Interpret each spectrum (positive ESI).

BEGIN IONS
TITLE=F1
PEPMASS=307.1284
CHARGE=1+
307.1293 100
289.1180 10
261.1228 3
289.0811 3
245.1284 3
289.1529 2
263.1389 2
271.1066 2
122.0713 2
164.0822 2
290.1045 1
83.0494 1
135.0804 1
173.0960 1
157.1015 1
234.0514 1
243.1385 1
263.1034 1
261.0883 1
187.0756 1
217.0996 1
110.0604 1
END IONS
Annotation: Small ions: 135.0804 C9H11O+, 122.0713 C6H8N3+, 110.0604 C6H8NO+, 83.0494 C5H7O+. Eluted at 1.1 min.

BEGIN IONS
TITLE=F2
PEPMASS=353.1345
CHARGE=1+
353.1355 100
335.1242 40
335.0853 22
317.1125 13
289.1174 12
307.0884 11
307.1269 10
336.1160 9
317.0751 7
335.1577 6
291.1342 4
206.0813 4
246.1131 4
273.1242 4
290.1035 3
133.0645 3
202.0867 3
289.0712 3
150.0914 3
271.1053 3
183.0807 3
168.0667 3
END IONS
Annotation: Small ions: 150.0914 C9H12NO+, 133.0645 C9H9O+. Eluted at 1.2 min.

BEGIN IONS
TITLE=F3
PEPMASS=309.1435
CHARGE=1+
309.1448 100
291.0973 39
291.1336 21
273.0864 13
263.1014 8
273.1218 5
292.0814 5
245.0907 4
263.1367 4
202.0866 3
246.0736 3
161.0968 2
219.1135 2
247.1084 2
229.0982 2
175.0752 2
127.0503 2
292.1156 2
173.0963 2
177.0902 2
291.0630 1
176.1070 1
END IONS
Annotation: Unknown. Eluted at 1.5 min.

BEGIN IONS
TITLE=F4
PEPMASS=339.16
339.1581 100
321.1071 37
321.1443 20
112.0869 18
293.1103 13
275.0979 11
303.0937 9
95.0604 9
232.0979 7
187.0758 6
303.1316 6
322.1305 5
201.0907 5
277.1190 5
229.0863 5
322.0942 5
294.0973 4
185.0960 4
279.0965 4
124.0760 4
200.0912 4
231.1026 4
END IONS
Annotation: Probably not a sample metabolite as such: calcium adduct ion, CaC18H28O2Na+. Confidence 0.55. Eluted at 2.1 min.

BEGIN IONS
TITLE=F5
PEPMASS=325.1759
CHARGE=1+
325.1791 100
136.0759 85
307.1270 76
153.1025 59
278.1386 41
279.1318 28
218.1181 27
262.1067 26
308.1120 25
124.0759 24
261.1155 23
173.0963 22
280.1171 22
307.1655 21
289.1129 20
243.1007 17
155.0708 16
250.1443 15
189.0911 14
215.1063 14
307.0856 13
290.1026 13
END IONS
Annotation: Small ions: 155.0708 C8H11O3+, 153.1025 C8H13N2O+, 136.0759 C8H10NO+, 124.0759 C7H10NO+. Commonly read as 136.0759 (tyrosine immonium), though other structures fit. Eluted at 3.0 min.

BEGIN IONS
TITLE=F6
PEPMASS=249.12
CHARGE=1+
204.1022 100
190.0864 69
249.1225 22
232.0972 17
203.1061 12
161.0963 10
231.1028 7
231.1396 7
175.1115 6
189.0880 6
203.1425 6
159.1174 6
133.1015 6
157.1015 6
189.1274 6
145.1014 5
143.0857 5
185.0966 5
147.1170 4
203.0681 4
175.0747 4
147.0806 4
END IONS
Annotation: Unassigned. Eluted at 4.9 min.

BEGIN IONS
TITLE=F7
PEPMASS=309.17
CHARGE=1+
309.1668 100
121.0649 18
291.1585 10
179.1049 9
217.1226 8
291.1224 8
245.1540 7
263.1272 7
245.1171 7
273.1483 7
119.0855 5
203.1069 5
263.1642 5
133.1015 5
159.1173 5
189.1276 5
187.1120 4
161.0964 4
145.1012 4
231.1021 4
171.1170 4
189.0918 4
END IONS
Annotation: Small ions: 171.1170 C13H15+, 159.1173 C12H15+, 133.1015 C10H13+, 121.0649 C8H9O+, 119.0855 C9H11+. Eluted at 6.3 min.

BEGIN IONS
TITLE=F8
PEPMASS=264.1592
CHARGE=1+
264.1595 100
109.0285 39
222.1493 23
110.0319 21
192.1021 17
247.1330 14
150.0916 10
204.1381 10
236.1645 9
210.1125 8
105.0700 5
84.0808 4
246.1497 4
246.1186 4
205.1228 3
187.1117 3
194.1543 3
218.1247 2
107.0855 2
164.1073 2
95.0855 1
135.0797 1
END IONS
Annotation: Small ions: 150.0916 C9H12NO+, 109.0285 C6H5O2+, 107.0855 C8H11+, 105.0700 C8H9+, 84.0808 C5H10N+. Eluted at 6.6 min.

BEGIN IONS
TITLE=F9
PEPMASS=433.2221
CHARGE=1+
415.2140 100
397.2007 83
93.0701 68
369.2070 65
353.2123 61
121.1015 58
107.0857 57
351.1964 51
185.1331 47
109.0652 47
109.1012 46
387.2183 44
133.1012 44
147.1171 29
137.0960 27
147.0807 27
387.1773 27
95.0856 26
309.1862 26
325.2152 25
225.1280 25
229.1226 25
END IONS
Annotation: Small ions: 121.1015 C9H13+, 109.1012 C8H13+, 109.0652 C7H9O+, 107.0857 C8H11+, 93.0701 C7H9+. Eluted at 7.7 min.

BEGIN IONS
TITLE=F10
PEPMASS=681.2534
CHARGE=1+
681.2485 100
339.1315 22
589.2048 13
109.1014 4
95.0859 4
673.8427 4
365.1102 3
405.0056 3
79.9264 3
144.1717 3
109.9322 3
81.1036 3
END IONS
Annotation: Small ions: 109.1014 C8H13+, 95.0859 C7H11+. Eluted at 7.9 min.

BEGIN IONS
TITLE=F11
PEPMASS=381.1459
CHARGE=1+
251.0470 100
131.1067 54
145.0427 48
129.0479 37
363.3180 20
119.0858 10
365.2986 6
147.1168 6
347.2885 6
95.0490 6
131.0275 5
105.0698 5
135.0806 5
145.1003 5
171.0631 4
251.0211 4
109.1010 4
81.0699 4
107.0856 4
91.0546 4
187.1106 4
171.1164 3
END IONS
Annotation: Small ions: 147.1168 C11H15+, 131.1067 C7H15O2+, 119.0858 C9H11+, 95.0490 C6H7O+. Eluted at 9.9 min.

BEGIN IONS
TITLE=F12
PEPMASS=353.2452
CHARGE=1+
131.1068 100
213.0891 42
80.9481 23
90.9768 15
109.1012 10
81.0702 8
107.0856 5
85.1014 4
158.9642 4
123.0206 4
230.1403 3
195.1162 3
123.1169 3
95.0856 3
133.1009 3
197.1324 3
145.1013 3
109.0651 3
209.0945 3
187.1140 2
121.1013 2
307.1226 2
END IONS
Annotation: Small ions: 131.1068 C7H15O2+, 109.1012 C8H13+, 107.0856 C8H11+, 81.0702 C6H9+. Eluted at 10.6 min.

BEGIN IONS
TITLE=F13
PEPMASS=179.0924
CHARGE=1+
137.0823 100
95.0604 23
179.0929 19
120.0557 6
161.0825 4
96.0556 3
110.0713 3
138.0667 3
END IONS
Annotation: Small ions: 137.0823 C6H9N4+, 120.0557 C6H6N3+, 95.0604 C5H7N2+. Eluted at 12.2 min.

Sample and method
Source given for the study: environmental samples
MS platform: Q Exactive
Preparation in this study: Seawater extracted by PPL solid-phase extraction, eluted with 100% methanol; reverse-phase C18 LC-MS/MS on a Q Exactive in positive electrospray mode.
Latitude and longitude as deposited: 34.85 N, 121.44 W
Extract: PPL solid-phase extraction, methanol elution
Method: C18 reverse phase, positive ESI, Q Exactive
Material: seawater dissolved organic matter
Dataset: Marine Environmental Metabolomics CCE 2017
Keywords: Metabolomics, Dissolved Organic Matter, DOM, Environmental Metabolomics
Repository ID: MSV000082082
